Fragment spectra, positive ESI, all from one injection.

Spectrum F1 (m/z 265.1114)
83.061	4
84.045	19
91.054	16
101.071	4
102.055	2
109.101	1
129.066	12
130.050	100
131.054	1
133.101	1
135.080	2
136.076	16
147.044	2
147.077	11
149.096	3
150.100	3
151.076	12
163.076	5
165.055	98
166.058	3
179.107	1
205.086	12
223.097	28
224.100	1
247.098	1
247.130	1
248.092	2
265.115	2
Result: Tentative composition C11H21O5S+. Another ion of the same compound would help confirm this. Much of the strong signal is not assigned to this ion. RT 187 s.

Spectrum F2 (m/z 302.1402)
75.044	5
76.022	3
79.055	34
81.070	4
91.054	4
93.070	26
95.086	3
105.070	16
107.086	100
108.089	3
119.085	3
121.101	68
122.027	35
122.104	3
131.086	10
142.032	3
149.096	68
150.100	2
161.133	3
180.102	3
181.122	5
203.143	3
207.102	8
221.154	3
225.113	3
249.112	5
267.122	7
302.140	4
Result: Fragments with one fitting formula: 149.096 C10H13O+, 131.086 C10H11+, 121.101 C9H13+, 107.086 C8H11+, 105.070 C8H9+, 93.070 C7H9+, 79.055 C6H7+, 75.044 C3H7O2+. Tentative formulas, best first: C17H20NO4+ (86% of fragment height). RT 184 s.

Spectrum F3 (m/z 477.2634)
60.081	22	C3H10N+
69.070	3
76.022	12	C2H6NS+
81.070	3
84.045	6	C4H6NO+
84.081	3
85.029	100	C4H5O2+
86.032	4
88.039	3
118.032	12	C4H8NOS+
122.027	54	C3H8NO2S+
130.050	38	C5H8NO3+
130.086	17	C6H12NO2+
135.117	9	C10H15+
144.102	12	C7H14NO2+
146.027	8	C5H8NO2S+
153.128	9	C10H17O+
164.038	20	C5H10NO3S+
180.102	5	C10H14NO2+
228.142	4
253.143	3
254.147	3
255.159	24	C14H23O4+
270.152	3
330.173	15	C16H28NO4S+
372.185	10	C18H30NO5S+
376.180	5	C17H30NO6S+
477.263	81	C22H41N2O7S+ (precursor)
Result: C22H41N2O7S+; most likely C22H40N2O7S as [M+H]+. No structure assigned. RT 191 s.

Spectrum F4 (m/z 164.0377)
58.996	5	C2H3S+
76.022	49	C2H6NS+
79.055	5
91.054	16
93.070	6
95.049	6
100.024	7
105.001	14	C3H5O2S+
105.034	8
105.070	5
106.037	5
107.049	5
107.086	6
117.070	7
118.032	9	C4H8NOS+
119.049	9
119.086	9
121.065	4
122.027	100	C3H8NO2S+
122.060	7
132.044	4
135.081	10
136.076	11
137.096	10
139.982	6
146.060	11
147.044	18
149.047	6
Result: Tentatively N-acetyl-l-cysteine, CC(=O)NC(CS)C(=O)O or a related isomer (C5H9NO3S, [M+H]+). Likely class: Carboxylic acids and derivatives. RT 188 s.
Candidates for C5H9NO3S [M+H]+, with the chance of each: N-acetyl-l-cysteine, CC(=O)NC(CS)C(=O)O: 29%; other: 71%

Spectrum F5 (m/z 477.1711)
60.081	28
67.055	21	C5H7+
81.070	7	C6H9+
84.045	11
85.029	99	C4H5O2+
86.032	16
88.039	9
109.101	21	C8H13+
110.105	8
122.027	24
124.023	7
130.050	79
130.086	10
131.054	16
144.102	17
151.112	11	C10H15O+
164.038	20
165.041	7
166.033	9
169.122	10	C10H17O2+
199.021	8	C6H8NaO6+
230.121	8
231.124	8	C11H19O5+
249.112	9	C14H17O4+
253.143	23	C14H21O4+
254.147	24
301.141	87	C16H22NaO4+
477.173	100	C22H30NaO10+ (precursor)
Result: Tentative composition C22H30NaO10+. A better scan would help confirm this. RT 185 s.

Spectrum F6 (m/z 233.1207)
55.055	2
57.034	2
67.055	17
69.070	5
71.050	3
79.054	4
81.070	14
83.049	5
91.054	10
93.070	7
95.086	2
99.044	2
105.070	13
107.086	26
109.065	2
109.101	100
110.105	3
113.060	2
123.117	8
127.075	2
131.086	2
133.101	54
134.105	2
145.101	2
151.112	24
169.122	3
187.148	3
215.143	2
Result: Tentative formulas, best first: C11H21O3S+ (95% of fragment height). If C11H21O3S+: main product ions: 151.112 C10H15O+, 133.101 C10H13+, 123.117 C9H15+, 109.101 C8H13+, 107.086 C8H11+, 105.070 C8H9+, 93.070 C7H9+, 91.054 C7H7+, 83.049 C5H7O+, 81.070 C6H9+, 69.070 C5H9+, 67.055 C5H7+. RT 188 s.

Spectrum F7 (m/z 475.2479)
60.081	16	C3H10N+
67.055	11	C5H7+
69.070	3
81.070	9	C6H9+
84.045	7	C4H6NO+
85.029	100	C4H5O2+
88.039	4	C3H6NO2+
95.049	5	C6H7O+
109.101	12	C8H13+
122.027	16	C3H8NO2S+
123.117	11	C9H15+
130.050	49	C5H8NO3+
130.086	7	C6H12NO2+
133.101	4
141.073	3
144.102	12	C7H14NO2+
151.112	20	C10H15O+
158.100	3
162.022	4
164.038	14	C5H10NO3S+
167.070	7	C9H11O3+
169.122	19	C10H17O2+
187.079	7	C9H15O2S+
204.106	17	C9H18NO2S+
230.121	8	C11H20NO2S+
253.143	56	C14H21O4+
254.147	3
475.248	98	C22H39N2O7S+ (precursor)
Result: Tentative composition C22H39N2O7S+. RT 187 s.

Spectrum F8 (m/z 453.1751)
85.029	19	C4H5O2+
93.070	6	C7H9+
113.023	8	C5H5O3+
131.034	8	C5H7O4+
139.076	12	C8H11O2+
141.018	18	C6H5O4+
151.076	6	C9H11O2+
165.091	27	C10H13O2+
177.091	4	C11H13O2+
185.133	5	C14H17+
189.091	14	C12H13O2+
189.127	7	C13H17O+
199.112	4
203.107	15	C13H15O2+
213.128	10	C15H17O+
215.107	18	C14H15O2+
216.115	4
217.123	17	C14H17O2+
226.100	4
231.138	86	C15H19O2+
232.142	7
241.123	34	C16H17O2+
257.117	4
259.133	100	C16H19O3+
260.137	8
277.143	48	C16H21O4+
278.147	4
435.165	13	C22H27O9+
Result: C22H29O10+; most likely C22H28O10 as [M+H]+. No structure assigned. RT 185 s.

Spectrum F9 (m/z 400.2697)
60.081	16	C3H10N+
67.055	4	C5H7+
69.070	3	C5H9+
79.055	5	C6H7+
81.070	9	C6H9+
85.029	9	C4H5O2+
85.065	2
91.054	4	C7H7+
93.070	11	C7H9+
95.086	12	C7H11+
97.065	14	C6H9O+
105.070	12	C8H9+
119.086	10	C9H11+
121.101	26	C9H13+
133.101	14	C10H13+
135.117	6	C10H15+
144.102	7	C7H14NO2+
145.050	2
161.133	68	C12H17+
162.136	3
175.149	2
179.143	7	C12H19O+
185.133	2
197.154	16	C12H21O2+
203.143	2
221.154	7	C14H21O2+
239.164	4	C14H23O3+
400.270	100	C21H38NO6+ (precursor)
Result: Tentatively the lipid CAR 14:2;O2 (C21H37NO6, [M+H]+). RT 186 s.

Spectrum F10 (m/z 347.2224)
81.069	8
85.027	27
93.069	10
95.084	9
107.084	11
121.065	10	C8H9O+
121.100	9
135.080	8	C9H11O+
135.117	8	C10H15+
145.101	7	C11H13+
147.080	6	C10H11O+
147.117	9	C11H15+
149.133	34	C11H17+
161.096	7	C11H13O+
167.143	10	C11H19O+
175.112	8	C12H15O+
225.164	17	C17H21+
243.174	19	C17H23O+
251.179	8	C19H23+
265.195	6	C20H25+
269.191	12	C19H25O+
283.205	8	C20H27O+
293.190	9	C21H25O+
299.200	15	C20H27O2+
311.200	26	C21H27O2+
329.211	52	C21H29O3+
330.214	6
347.222	100	C21H31O4+ (precursor)
Result: C21H31O4+; most likely C21H30O4 as [M+H]+. No structure assigned. RT 188 s.
Candidates, with the chance of each: Tetrahydrocortisone, CC12CCC(O)CC1CCC1C2C(=O)CC2(C)C1CCC2(O)C(=O)CO as [M+H-H2O]+: 19%; CC12CCCC=C1CCC1C2C(=O)CC2(C)C1CCC2(O)C(=O)CO as [M+H]+: 9%; 21-hydroxy-5beta-pregnane-3,11,20-trione, CC12CC(=O)C3C(CCC4CC(=O)CCC43C)C1CCC2C(=O)CO as [M+H]+: 6%; other: 66%

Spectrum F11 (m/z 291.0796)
56.050	4	C3H6N+
60.045	1
81.070	1
84.045	32	C4H6NO+
88.039	20	C3H6NO2+
109.101	1
118.065	4
130.050	100	C5H8NO3+
131.054	2
132.011	4
162.037	72	C9H8NS+
163.041	2
291.081	2	C14H15N2O3S+ (precursor)
Result: C14H15N2O3S+; most likely C14H14N2O3S as [M+H]+. No structure assigned. RT 187 s.
Candidates for C14H14N2O3S [M+H]+, with the chance of each: 2-acetamido-3-quinolin-4-ylsulfanylpropanoic acid, CC(=O)NC(CSc1ccnc2ccccc12)C(=O)O: 11%; 2-acetamido-3-quinolin-2-ylsulfanylpropanoic acid, CC(=O)NC(CSc1ccc2ccccc2n1)C(=O)O: 11%; other: 78%

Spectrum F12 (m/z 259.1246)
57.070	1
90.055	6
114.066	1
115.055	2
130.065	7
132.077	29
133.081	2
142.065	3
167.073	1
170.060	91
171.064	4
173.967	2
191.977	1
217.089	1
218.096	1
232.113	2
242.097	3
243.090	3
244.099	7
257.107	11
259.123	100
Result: Tentative composition C18H15N2+. A better scan would help confirm this. Much of the strong signal is not assigned to this ion. RT 187 s.

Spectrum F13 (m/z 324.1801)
57.034	1
60.081	6	C3H10N+
81.070	2
85.029	100	C4H5O2+
86.032	2
93.070	2
95.086	1
107.086	2
117.070	3
119.086	2
125.023	7	C6H5O3+
126.091	2
130.065	3
135.081	29	C9H11O+
137.096	2
144.102	3
148.076	2
163.075	12	C10H11O2+
168.102	2
180.102	14	C10H14NO2+
181.086	20	C10H13O3+
182.090	2
259.085	3
261.146	2
265.107	22	C14H17O5+
266.110	1
277.096	2
324.181	34	C17H26NO5+ (precursor)
Result: C17H26NO5+; most likely C17H25NO5 as [M+H]+. No structure assigned. RT 186 s.

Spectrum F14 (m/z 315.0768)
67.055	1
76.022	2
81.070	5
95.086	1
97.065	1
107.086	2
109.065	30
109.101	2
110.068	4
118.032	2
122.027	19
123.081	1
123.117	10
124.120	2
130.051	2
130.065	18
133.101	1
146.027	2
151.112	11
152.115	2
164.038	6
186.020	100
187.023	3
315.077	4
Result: Fragments with one fitting formula: 130.065 C9H8N+, 109.065 C7H9O+. Possible markers: 130.065 (indole methylene). Tentative formulas, best first: C11H15N4O5S+ (88% of fragment height). RT 186 s.

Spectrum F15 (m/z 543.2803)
81.070	4
85.029	8	C4H5O2+
95.086	6	C7H11+
107.086	5	C8H11+
113.023	5	C5H5O3+
119.086	4	C9H11+
121.101	5	C9H13+
141.018	45	C6H5O4+
145.101	4
147.117	4	C11H15+
149.133	9	C11H17+
157.101	4
159.029	11	C6H7O5+
161.096	15	C11H13O+
175.112	8	C12H15O+
177.128	4
187.112	4	C13H15O+
189.128	4
253.195	35	C19H25+
269.190	7	C19H25O+
271.206	75	C19H27O+
272.209	6
283.205	14	C20H27O+
295.205	15	C21H27O+
313.216	34	C21H29O2+
331.227	100	C21H31O3+
332.230	10
349.238	9	C21H33O4+
Result: Tentatively Cortolone-3-glucuronide, CC12CC(OC3OC(C(=O)O)C(O)C(O)C3O)CCC1CCC1C2C(=O)CC2(C)C1CCC2(O)C(O)CO or a related isomer (C27H42O11, [M+H]+). Likely class: Steroids and steroid derivatives. RT 185 s.
Candidates for C27H42O11 [M+H]+, with the chance of each: CC12CCC(OC3OC(C(=O)O)C(O)C(O)C3O)CC1CCC1C2C(=O)CC2(C)C1CCC2(O)C(O)CO: 23%; Cortolone-3-glucuronide, CC12CC(OC3OC(C(=O)O)C(O)C(O)C3O)CCC1CCC1C2C(=O)CC2(C)C1CCC2(O)C(O)CO: 13%; CC12CCC(O)CC1CCC1C2C(O)CC2(C)C1CCC2(O)C(=O)COC1OC(C(=O)O)C(O)C(O)C1O: 5%; other: 59%

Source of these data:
Organism or sample type: Homo sapiens
MS platform: Q Exactive
Preparation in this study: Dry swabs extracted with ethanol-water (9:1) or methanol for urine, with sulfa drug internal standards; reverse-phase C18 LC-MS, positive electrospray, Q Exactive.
Material: urine
Clinical group: healthy
Method: C18 positive ESI, Q Exactive
Extract: methanol
Study: Amerindians UrbanizationGradient
